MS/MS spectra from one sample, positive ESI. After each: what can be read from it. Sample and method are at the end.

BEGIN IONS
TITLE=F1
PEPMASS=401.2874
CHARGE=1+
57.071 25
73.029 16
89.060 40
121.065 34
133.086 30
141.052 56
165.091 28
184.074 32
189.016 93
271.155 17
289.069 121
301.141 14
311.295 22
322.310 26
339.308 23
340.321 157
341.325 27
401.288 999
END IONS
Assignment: Ion formula C20H42NaO6+; adduct and structure open. Another ion of the same compound would help confirm this. Retention 4.6 min.

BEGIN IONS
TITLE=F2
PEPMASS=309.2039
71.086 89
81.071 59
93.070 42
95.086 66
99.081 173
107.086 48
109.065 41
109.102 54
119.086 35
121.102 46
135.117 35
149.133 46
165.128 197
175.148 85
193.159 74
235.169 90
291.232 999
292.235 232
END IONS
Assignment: Ion formula probably C16H30NaO4+. Another ion of the same compound would help confirm this. Some main peaks are unassigned, so the spectrum may be mixed. Retention 5.0 min.

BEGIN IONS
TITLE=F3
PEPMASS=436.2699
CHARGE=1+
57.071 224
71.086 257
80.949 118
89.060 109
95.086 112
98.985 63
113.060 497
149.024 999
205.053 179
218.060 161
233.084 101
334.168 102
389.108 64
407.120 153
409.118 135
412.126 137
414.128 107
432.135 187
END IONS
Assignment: Ion formula probably C24H38NO6+. Estimated probability 0.53. Retention 4.6 min.
Peaks:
57.071: C4H9+
71.086: C5H11+
95.086: C7H11+
113.060: C6H9O2+
149.024: C8H5O3+
218.060: C15H8NO+
233.084: C16H11NO+•

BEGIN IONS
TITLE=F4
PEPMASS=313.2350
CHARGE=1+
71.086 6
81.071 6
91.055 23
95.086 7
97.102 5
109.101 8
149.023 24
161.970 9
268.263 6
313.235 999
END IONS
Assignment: Low-mass fragments fit 109.101 C8H13+, 97.102 C7H13+, 95.086 C7H11+, 91.055 C7H7+, 81.071 C6H9+, 71.086 C5H11+. No confident formula. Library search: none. Retention 4.6 min.

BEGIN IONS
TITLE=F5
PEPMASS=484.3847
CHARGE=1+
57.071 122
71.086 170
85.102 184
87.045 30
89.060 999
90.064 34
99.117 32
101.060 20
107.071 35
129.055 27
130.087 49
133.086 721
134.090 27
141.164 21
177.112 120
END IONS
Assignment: Tentatively CCCCCCCCCCOCCOCCOCCOCCOCCOCCOCCO or a related isomer (C24H50O8, [M+NH4]+). Likely class: Organooxygen compounds. Estimated probability 0.66. Retention 4.6 min.
Structure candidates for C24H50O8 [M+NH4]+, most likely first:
CCCCCCCCCCOCCOCCOCCOCCOCCOCCOCCO, p=66%
other, p=34%
Peaks:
57.071: C4H9+
71.086: C5H11+
85.102: C6H13+
89.060: C4H9O2+
133.086: C6H13O3+
177.112: C8H17O4+

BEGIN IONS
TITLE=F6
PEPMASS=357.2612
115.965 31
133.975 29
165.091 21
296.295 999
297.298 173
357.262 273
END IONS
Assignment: Ion formula C18H38NaO5+; adduct and structure open. Another ion of the same compound would help confirm this. Some main peaks are unassigned, so the spectrum may be mixed. Retention 4.6 min.

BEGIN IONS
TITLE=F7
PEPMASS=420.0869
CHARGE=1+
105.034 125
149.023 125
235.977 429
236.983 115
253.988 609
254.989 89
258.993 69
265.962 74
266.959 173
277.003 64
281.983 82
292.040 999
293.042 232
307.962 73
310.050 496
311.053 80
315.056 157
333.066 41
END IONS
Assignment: No confident formula. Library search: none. Retention 4.7 min.

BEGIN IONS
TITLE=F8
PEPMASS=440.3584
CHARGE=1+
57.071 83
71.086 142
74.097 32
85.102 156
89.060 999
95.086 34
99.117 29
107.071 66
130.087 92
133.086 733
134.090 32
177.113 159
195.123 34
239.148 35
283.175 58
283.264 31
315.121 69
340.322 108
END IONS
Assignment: Tentatively CCCCCCCCCCOCCOCCOCCOCCOCCOCCO or a related isomer (C22H46O7, [M+NH4]+). Likely class: Organooxygen compounds. Estimated probability 0.61. Retention 4.6 min.
Structure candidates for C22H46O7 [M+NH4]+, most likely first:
CCCCCCCCCCOCCOCCOCCOCCOCCOCCO, p=61%
CC(C)CCCCCCCOCCOCCOCCOCCOCCOCCO, p=6%
other, p=33%
Peaks:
57.071: C4H9+
71.086: C5H11+
85.102: C6H13+
89.060: C4H9O2+
107.071: C4H11O3+
133.086: C6H13O3+
177.113: C8H17O4+
283.175: C12H27O7+
340.322: C21H42NO2+

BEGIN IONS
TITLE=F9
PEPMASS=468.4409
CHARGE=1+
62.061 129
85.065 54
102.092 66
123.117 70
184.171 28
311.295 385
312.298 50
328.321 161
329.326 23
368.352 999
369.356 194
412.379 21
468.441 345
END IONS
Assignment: [M+H]+ of C29H57NO3; probably CCCCCCCCCCCCCCCCCC(=O)OCCN1C(C)(C)CC(O)CC1(C)C or a near isomer. Estimated probability 0.70. Retention 4.7 min.
Structure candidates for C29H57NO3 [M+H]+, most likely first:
CCCCCCCCCCCCCCCCCC(=O)OCCN1C(C)(C)CC(O)CC1(C)C, p=70%
other, p=30%
Peaks:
62.061: C2H8NO+
85.065: C5H9O+
102.092: C5H12NO+
123.117: C9H15+
311.295: C20H39O2+
328.321: C20H42NO2+
368.352: C23H46NO2+
468.441: C29H58NO3+ (precursor)

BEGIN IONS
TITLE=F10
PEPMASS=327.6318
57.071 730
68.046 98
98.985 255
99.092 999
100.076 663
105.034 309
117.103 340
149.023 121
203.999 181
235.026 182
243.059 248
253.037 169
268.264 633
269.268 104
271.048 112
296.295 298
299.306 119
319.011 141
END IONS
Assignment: Low-mass fragments fit 117.103 C5H13N2O+, 100.076 C5H10NO+, 99.092 C5H11N2+, 57.071 C4H9+. No confident formula. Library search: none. Retention 4.7 min.

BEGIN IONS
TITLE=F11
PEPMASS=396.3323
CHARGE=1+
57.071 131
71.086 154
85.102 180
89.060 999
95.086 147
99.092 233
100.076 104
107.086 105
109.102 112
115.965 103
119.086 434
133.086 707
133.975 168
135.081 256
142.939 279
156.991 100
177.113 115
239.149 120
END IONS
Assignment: Ion formula probably C20H46NO6+. This spectrum alone may not be enough to confirm it. Estimated probability 0.55. Retention 4.6 min.
Structure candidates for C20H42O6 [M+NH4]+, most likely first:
2-[2-[2-[2-(2-decoxyethoxy)ethoxy]ethoxy]ethoxy]ethanol, CCCCCCCCCCOCCOCCOCCOCCOCCO, p=30%
CCCCC(C)CCCCOCCOCCOCCOCCOCCO, p=3%
other, p=67%
Peaks:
57.071: C4H9+
71.086: C5H11+
85.102: C6H13+
89.060: C4H9O2+
95.086: C7H11+
107.086: C8H11+
109.102: C8H13+
119.086: C9H11+
133.086: C6H13O3+
135.081: C9H11O+
177.113: C8H17O4+
239.149: C10H23O6+

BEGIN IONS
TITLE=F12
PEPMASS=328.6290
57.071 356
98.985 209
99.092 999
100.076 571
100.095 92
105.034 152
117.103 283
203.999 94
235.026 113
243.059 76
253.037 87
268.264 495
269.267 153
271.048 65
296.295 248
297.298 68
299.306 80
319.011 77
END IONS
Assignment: Low-mass fragments fit 117.103 C5H13N2O+, 100.076 C5H10NO+, 99.092 C5H11N2+, 57.071 C4H9+. No confident formula. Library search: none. Retention 4.7 min.

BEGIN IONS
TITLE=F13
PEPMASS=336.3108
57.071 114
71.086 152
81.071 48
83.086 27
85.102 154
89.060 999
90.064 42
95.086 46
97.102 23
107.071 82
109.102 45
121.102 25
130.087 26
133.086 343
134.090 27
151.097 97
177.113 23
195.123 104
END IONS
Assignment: [M+NH4]+ of C18H38O4; probably Triethylene Glycol Monododecyl Ether, CCCCCCCCCCCCOCCOCCOCCO or a near isomer. Likely class: Organooxygen compounds. Estimated probability 0.76. Retention 4.6 min.
Structure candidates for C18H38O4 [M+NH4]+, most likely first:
Triethylene Glycol Monododecyl Ether, CCCCCCCCCCCCOCCOCCOCCO, p=76%
2-[2-[2-(10-methylundecoxy)ethoxy]ethoxy]ethanol, CC(C)CCCCCCCCCOCCOCCOCCO, p=3%
other, p=21%
Peaks:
57.071: C4H9+
71.086: C5H11+
81.071: C6H9+
85.102: C6H13+
95.086: C7H11+
107.071: C4H11O3+
109.102: C8H13+
151.097: C6H15O4+

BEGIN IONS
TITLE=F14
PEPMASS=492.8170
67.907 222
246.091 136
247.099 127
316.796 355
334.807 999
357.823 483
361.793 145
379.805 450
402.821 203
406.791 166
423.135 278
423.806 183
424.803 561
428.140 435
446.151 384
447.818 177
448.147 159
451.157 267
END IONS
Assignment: Likely inorganic or metal-containing ion. Estimated probability 0.80. Retention 4.9 min.

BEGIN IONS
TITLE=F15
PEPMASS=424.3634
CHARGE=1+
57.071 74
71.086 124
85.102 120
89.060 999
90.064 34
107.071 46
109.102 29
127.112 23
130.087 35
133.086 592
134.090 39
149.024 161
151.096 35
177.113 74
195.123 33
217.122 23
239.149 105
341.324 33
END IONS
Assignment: [M+NH4]+ of C22H46O6; probably Laureth-5, CCCCCCCCCCCCOCCOCCOCCOCCOCCO or a near isomer. Likely class: Organooxygen compounds. Estimated probability 0.79. Retention 4.6 min.
Structure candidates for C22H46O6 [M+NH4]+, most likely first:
Laureth-5, CCCCCCCCCCCCOCCOCCOCCOCCOCCO, p=24%
CCCCCCCCCCC(C)OCCOCCOCCOCCOCCO, p=16%
CCCCCCCCCC(CC)OCCOCCOCCOCCOCCO, p=5%
CCCCCCCC(CCCC)OCCOCCOCCOCCOCCO, p=4%
other, p=51%
Peaks:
57.071: C4H9+
71.086: C5H11+
85.102: C6H13+
107.071: C4H11O3+
239.149: C10H23O6+

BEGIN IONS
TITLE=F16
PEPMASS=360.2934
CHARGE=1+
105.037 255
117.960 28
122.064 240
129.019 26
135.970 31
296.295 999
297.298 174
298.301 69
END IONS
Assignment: Likely formula C20H41NO2S ([M+H]+, ion C20H42NO2S+). Estimated probability 0.71. Retention 5.1 min.
Peaks:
105.037: C4H9OS+
122.064: C4H12NOS+
296.295: C19H38NO+

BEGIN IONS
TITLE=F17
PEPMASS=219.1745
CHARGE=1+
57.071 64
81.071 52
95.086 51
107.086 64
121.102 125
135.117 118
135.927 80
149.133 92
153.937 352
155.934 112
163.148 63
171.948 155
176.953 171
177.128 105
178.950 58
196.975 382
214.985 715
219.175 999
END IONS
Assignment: Ion formula C15H23O+; adduct and structure open. Some main peaks are unassigned, so the spectrum may be mixed. Retention 4.7 min.

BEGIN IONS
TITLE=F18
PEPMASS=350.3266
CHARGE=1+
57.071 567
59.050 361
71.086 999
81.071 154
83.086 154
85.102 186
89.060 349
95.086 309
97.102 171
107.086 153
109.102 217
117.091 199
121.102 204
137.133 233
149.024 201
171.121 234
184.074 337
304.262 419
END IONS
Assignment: Low-mass fragments fit 137.133 C10H17+, 121.102 C9H13+, 109.102 C8H13+, 107.086 C8H11+, 97.102 C7H13+, 95.086 C7H11+, 89.060 C4H9O2+, 85.102 C6H13+, 83.086 C6H11+, 81.071 C6H9+, 71.086 C5H11+, 59.050 C3H7O+, 57.071 C4H9+. No confident formula. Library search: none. Retention 4.9 min.

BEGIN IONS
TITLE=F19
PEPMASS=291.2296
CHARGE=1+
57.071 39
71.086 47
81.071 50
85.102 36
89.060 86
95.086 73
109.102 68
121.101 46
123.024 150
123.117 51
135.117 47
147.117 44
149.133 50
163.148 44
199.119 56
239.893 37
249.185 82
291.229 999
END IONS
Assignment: Low-mass fragments fit 123.117 C9H15+, 109.102 C8H13+, 95.086 C7H11+, 89.060 C4H9O2+, 85.102 C6H13+, 81.071 C6H9+, 71.086 C5H11+, 57.071 C4H9+. No confident formula. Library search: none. Retention 4.7 min.

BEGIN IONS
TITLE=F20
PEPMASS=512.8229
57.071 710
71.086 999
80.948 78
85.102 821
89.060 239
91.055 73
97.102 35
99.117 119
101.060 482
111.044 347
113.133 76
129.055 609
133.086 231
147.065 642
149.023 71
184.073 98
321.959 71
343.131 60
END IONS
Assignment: Low-mass fragments fit 113.133 C8H17+, 101.060 C5H9O2+, 99.117 C7H15+, 91.055 C7H7+, 89.060 C4H9O2+, 85.102 C6H13+, 71.086 C5H11+, 57.071 C4H9+. No confident formula. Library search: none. Retention 4.9 min.

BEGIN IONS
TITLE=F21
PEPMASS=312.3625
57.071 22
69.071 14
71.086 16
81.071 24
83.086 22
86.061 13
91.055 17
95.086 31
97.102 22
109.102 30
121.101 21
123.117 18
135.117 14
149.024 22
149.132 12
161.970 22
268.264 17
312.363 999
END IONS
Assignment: Ion formula probably C21H46N+. Retention 4.7 min.

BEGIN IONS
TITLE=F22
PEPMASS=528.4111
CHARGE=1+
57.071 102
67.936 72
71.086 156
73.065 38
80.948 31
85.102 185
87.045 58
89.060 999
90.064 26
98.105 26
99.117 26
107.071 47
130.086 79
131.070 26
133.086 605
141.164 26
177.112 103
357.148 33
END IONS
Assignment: Tentatively CCCCCCCCCCOCCOCCOCCOCCOCCOCCOCCOCCO or a related isomer (C26H54O9, [M+NH4]+). Likely class: Organooxygen compounds. Estimated probability 0.70. Retention 4.6 min.
Structure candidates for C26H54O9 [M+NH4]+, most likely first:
CCCCCCCCCCOCCOCCOCCOCCOCCOCCOCCOCCO, p=70%
other, p=30%
Peaks:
57.071: C4H9+
71.086: C5H11+
85.102: C6H13+
87.045: C4H7O2+
89.060: C4H9O2+
107.071: C4H11O3+
133.086: C6H13O3+
177.112: C8H17O4+

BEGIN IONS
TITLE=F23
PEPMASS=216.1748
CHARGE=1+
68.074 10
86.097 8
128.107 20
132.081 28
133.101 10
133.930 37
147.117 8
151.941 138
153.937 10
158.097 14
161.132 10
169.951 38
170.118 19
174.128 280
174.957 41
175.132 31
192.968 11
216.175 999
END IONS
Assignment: Likely formula C15H21N ([M+H]+, ion C15H22N+). Estimated probability 0.84. Retention 4.6 min.
Peaks:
132.081: C9H10N+
158.097: C11H12N+
174.128: C12H16N+
216.175: C15H22N+ (precursor)

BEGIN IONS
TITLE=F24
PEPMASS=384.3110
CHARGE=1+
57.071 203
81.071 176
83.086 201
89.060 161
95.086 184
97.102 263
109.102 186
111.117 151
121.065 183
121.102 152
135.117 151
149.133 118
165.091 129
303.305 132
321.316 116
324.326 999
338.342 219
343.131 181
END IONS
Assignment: Ion formula probably C22H42NO4+. Estimated probability 0.62. Retention 4.6 min.
Peaks:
57.071: C4H9+
81.071: C6H9+
83.086: C6H11+
95.086: C7H11+
97.102: C7H13+
109.102: C8H13+
111.117: C8H15+
121.065: C8H9O+
121.102: C9H13+
135.117: C10H15+
149.133: C11H17+
165.091: C10H13O2+

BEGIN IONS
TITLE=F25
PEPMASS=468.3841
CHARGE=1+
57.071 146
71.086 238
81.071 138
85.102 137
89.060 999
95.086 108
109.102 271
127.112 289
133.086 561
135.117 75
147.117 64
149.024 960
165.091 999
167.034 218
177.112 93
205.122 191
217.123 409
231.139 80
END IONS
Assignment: Low-mass fragments fit 147.117 C11H15+, 135.117 C10H15+, 109.102 C8H13+, 95.086 C7H11+, 89.060 C4H9O2+, 85.102 C6H13+, 81.071 C6H9+, 71.086 C5H11+, 57.071 C4H9+. No confident formula. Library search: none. Retention 4.6 min.

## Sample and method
Source: Mus musculus
Instrument: Q Exactive Plus
Treatment: acetamiprid
Material: cells
Strain: Neuro-2a
Study: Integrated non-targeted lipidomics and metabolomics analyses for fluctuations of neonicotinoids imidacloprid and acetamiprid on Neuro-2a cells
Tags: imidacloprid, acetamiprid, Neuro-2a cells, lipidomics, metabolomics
